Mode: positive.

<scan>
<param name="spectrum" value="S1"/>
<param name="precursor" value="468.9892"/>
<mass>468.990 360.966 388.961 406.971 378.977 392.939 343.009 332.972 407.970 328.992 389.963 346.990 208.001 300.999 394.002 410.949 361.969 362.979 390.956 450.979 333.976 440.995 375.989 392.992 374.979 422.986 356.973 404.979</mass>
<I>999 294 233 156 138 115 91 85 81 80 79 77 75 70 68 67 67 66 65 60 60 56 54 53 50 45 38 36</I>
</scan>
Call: Likely inorganic or metal-containing ion. A better scan would help confirm this. Eluted at 666 s.

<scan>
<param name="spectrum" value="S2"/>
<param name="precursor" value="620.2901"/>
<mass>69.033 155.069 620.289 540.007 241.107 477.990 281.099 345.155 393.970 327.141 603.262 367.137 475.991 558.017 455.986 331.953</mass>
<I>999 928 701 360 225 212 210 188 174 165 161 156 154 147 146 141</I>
<annotation>"C4H5O+" "C8H11O3+" "precursor" "" "C12H17O5+" "" "C14H17O6+" "C16H25O8+" "" "C16H23O7+" "C28H43O14+ loss of NH3" "C18H23O8+" "" "" "" ""</annotation>
</scan>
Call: [M+NH4]+ of C28H42O14; best candidate, uncertain: CC1CC(=O)OC(C)CC(=O)OC(C)CC(=O)OC(C)CC(=O)OC(C)CC(=O)OC(C)CC(=O)OC(C)CC(=O)O1. Eluted at 667 s.
Possible structures for C28H42O14 [M+NH4]+ (probability): CC1CC(=O)OC(C)CC(=O)OC(C)CC(=O)OC(C)CC(=O)OC(C)CC(=O)OC(C)CC(=O)OC(C)CC(=O)O1: 64%; something else: 36%

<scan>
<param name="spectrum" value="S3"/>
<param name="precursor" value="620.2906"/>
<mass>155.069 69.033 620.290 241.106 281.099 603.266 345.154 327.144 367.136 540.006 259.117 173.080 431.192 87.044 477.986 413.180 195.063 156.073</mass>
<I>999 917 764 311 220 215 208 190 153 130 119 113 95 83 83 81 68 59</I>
<annotation>"C8H11O3+" "C4H5O+" "precursor" "C12H17O5+" "C14H17O6+" "C28H43O14+ loss of NH3" "C16H25O8+" "C16H23O7+" "C18H23O8+" "" "C12H19O6+" "C8H13O4+" "C20H31O10+ loss of C8H15NO4" "C4H7O2+" "" "C20H29O9+" "" ""</annotation>
</scan>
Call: [M+NH4]+ of C28H42O14; best candidate, uncertain: CC1CC(=O)OC(C)CC(=O)OC(C)CC(=O)OC(C)CC(=O)OC(C)CC(=O)OC(C)CC(=O)OC(C)CC(=O)O1. Eluted at 665 s.
Possible structures for C28H42O14 [M+NH4]+ (probability): CC1CC(=O)OC(C)CC(=O)OC(C)CC(=O)OC(C)CC(=O)OC(C)CC(=O)OC(C)CC(=O)OC(C)CC(=O)O1: 64%; something else: 36%

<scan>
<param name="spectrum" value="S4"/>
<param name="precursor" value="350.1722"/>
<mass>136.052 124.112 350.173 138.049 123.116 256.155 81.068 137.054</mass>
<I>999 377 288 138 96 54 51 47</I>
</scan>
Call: By mass alone: 124.112 C8H14N+, 123.116 C9H15+. Formula candidates: C14H28N3O5S+ 0.08. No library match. Eluted at 685 s.

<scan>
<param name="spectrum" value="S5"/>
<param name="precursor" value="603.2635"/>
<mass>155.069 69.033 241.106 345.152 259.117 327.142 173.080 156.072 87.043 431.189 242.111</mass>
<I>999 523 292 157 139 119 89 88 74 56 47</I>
<annotation>"C8H11O3+" "C4H5O+" "C12H17O5+" "C16H25O8+" "C12H19O6+" "C16H23O7+" "C8H13O4+" "" "C4H7O2+" "C20H31O10+ loss of C8H12O4" ""</annotation>
</scan>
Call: Ion C28H43O14+, likely [M+H]+ of C28H42O14; structure open. Eluted at 662 s.
Possible structures (probability): CC1CC(=O)OC(C)CC(=O)OC(C)CC(=O)OC(C)CC(=O)OC(C)CC(=O)OC(C)CC(=O)OC(C)CC(=O)O1 as [M+H]+: 49%; CC(O)CC(=O)OC(C)CC(=O)OC(C)CC(=O)OC(C)CC(=O)OC(C)CC(=O)OC(C)CC(=O)OC(C)CC(=O)O as [M+H-H2O]+: 12%; something else: 39%

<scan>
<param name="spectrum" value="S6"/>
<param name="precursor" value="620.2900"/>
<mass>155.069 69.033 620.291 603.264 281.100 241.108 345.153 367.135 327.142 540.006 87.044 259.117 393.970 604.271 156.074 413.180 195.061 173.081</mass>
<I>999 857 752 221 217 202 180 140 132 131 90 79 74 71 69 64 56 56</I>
<annotation>"C8H11O3+" "C4H5O+" "precursor" "C28H43O14+ loss of NH3" "C14H17O6+" "C12H17O5+" "C16H25O8+" "C18H23O8+" "C16H23O7+" "" "C4H7O2+" "C12H19O6+" "" "" "" "C20H29O9+" "" "C8H13O4+"</annotation>
</scan>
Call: [M+NH4]+ of C28H42O14; best candidate, uncertain: CC1CC(=O)OC(C)CC(=O)OC(C)CC(=O)OC(C)CC(=O)OC(C)CC(=O)OC(C)CC(=O)OC(C)CC(=O)O1. Eluted at 662 s.
Possible structures for C28H42O14 [M+NH4]+ (probability): CC1CC(=O)OC(C)CC(=O)OC(C)CC(=O)OC(C)CC(=O)OC(C)CC(=O)OC(C)CC(=O)OC(C)CC(=O)O1: 64%; something else: 36%

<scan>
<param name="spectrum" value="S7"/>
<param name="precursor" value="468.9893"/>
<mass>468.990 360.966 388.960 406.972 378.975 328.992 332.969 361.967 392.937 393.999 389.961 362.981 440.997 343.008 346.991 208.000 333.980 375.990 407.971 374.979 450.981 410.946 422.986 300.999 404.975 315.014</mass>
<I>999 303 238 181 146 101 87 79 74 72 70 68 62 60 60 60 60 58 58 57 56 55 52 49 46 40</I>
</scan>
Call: Neutral losses: H2O to 450.981, CH2O2 to 422.986, CH2O2 + H2O to 404.975. No confident formula. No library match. Eluted at 668 s.

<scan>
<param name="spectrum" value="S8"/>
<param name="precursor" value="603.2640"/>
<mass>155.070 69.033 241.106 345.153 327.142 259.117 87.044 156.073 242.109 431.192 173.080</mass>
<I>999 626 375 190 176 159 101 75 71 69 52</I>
<annotation>"C8H11O3+" "C4H5O+" "C12H17O5+" "C16H25O8+" "C16H23O7+" "C12H19O6+" "C4H7O2+" "" "" "C20H31O10+ loss of C8H12O4" "C8H13O4+"</annotation>
</scan>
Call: Ion C28H43O14+, likely [M+H]+ of C28H42O14; structure open. Eluted at 665 s.
Possible structures (probability): CC1CC(=O)OC(C)CC(=O)OC(C)CC(=O)OC(C)CC(=O)OC(C)CC(=O)OC(C)CC(=O)OC(C)CC(=O)O1 as [M+H]+: 49%; CC(O)CC(=O)OC(C)CC(=O)OC(C)CC(=O)OC(C)CC(=O)OC(C)CC(=O)OC(C)CC(=O)OC(C)CC(=O)O as [M+H-H2O]+: 12%; something else: 39%

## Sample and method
Sample origin: Burkholderia cenocepacia
Instrument: impact II
Preparation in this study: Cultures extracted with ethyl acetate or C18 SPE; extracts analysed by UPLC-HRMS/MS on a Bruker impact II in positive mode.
Run details: extract: ethyl acetate; strain: J2315; medium: M9 minimal medium; genotype: wild type; method: positive mode, impact II
Study: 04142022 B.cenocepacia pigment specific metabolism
